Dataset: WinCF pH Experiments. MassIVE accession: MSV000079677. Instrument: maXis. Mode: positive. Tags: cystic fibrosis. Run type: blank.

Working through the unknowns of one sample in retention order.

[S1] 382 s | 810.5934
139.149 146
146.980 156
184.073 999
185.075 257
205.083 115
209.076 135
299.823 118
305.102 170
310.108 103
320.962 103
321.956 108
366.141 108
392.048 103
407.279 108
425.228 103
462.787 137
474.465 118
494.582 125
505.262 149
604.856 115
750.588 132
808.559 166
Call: The ion is C44H86NNaO8P+. Another ion of the same compound would help confirm this.

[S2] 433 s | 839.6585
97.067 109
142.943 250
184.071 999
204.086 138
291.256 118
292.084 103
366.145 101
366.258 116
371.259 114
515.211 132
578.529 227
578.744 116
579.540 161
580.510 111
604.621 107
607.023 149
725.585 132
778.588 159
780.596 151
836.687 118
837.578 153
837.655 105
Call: Ion formula probably C46H93N2NaO7P+. Another ion of the same compound would help confirm this.

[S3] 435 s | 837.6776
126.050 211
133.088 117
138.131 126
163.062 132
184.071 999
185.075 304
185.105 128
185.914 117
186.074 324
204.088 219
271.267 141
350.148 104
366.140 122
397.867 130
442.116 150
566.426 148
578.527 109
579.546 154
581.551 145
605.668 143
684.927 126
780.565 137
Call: Ion formula probably C47H95N2NaO6P+. Another ion of the same compound would help confirm this.

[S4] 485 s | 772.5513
66.993 41
69.069 57 C5H9+
125.000 135 C2H6O4P+
125.018 59
127.150 48
164.002 40
183.911 39
184.014 41
184.073 999
184.111 38
185.074 132
186.082 115
188.086 47
195.002 43
341.307 43
366.121 50
419.289 51
421.265 59
459.431 54
742.511 46
763.594 38
772.558 64
Call: Likely the lipid PC 34:3;O (C42H78NO9P, [M+H]+).

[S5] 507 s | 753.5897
54.013 64
121.906 61
124.998 53 C4HN2O3+
133.106 53
146.981 55
168.067 102 C11H8N2+•
184.073 999
185.075 144
186.104 66
204.091 88
277.166 56
279.275 60
286.314 55
307.230 62
375.295 62
454.522 62
573.487 98
613.545 80
695.522 71
696.530 58 C40H75NO6P+ (loss of C3H7N)
697.488 75
698.465 66
Call: Ion C43H82N2O6P+, likely [M+H]+ of C43H81N2O6P; structure open.

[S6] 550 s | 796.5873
118.076 152
147.117 196 C11H15+
163.999 294
184.072 999
195.007 152
204.084 152
244.149 199
245.144 237
264.269 212 C18H34N+
319.332 158
341.319 188 C25H41+
353.329 196
454.489 155
482.529 158 C32H68NO+
494.574 147
540.237 147
602.576 158
620.588 204
653.542 201
782.560 166
783.589 158
794.567 193
Call: Ion formula probably C45H83NO8P+.

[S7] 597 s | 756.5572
125.001 50
146.982 167
160.136 40
179.981 41
184.072 999
185.076 49
210.083 38
222.153 46
420.365 37
494.568 48 C34H72N+
495.570 45
572.440 39
573.479 61
574.467 37
575.516 39
617.561 45
697.457 61
699.780 46
753.642 60
754.527 38
754.808 41
756.548 94 precursor
Call: Ion formula probably C42H79NO8P+.

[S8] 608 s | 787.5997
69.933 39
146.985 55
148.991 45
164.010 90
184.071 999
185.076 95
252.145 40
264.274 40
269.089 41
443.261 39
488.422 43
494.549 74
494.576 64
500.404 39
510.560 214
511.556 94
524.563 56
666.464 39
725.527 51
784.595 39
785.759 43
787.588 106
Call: Ion formula probably C43H84N2O8P+. This scan alone may not settle the call.

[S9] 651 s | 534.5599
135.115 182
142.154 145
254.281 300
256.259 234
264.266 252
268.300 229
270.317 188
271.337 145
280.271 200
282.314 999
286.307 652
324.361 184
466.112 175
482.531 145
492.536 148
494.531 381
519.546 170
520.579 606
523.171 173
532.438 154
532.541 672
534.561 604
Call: Ion formula probably C36H72NO+.

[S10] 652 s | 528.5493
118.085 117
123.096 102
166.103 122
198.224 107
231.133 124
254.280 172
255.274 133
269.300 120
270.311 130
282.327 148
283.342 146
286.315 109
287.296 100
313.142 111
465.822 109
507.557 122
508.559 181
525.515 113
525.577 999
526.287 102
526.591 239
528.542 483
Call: Ion formula probably C35H71NNa+. Another ion of the same compound would help confirm this. Some main peaks are unassigned, so the spectrum may be mixed.

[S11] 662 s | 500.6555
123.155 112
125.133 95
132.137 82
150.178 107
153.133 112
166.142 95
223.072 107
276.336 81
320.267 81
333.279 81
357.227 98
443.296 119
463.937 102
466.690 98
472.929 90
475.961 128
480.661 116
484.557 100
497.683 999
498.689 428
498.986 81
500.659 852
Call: Formula: undetermined. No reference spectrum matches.

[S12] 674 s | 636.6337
127.146 69
195.144 74
211.209 97
238.251 98
250.253 201 C17H32N+
251.262 70
252.270 215 C17H34N+
253.155 68
264.266 999 C18H34N+
265.266 221
268.298 79 C18H38N+
282.277 168
283.279 68
309.325 68
310.347 71 C21H44N+
338.361 87
354.377 90
355.408 68
510.559 139 C34H72NO+ (loss of C7H10O2)
547.569 67
634.602 171
634.714 102
Call: Tentatively the lipid Cer 41:1;O2 (C41H81NO3, [M+H]+). This scan alone may not settle the call.

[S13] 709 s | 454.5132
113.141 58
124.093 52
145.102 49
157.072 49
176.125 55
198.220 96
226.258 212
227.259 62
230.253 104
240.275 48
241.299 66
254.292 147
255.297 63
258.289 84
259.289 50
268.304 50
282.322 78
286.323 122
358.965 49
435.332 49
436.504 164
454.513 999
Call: Mass differences fit H2O to 436.504. Formula: undetermined. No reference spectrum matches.

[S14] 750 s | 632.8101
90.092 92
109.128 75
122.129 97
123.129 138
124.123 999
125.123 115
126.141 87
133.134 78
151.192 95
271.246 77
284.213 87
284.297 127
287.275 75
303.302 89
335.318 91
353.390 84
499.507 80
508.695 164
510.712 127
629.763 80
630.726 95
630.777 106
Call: Formula: undetermined. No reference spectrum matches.

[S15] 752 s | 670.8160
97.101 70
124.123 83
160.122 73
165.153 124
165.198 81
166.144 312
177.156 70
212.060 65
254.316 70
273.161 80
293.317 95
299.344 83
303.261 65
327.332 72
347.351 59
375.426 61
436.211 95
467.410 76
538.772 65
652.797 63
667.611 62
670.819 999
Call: Mass differences fit C5H8O4 to 538.772. Formula: undetermined. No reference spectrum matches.
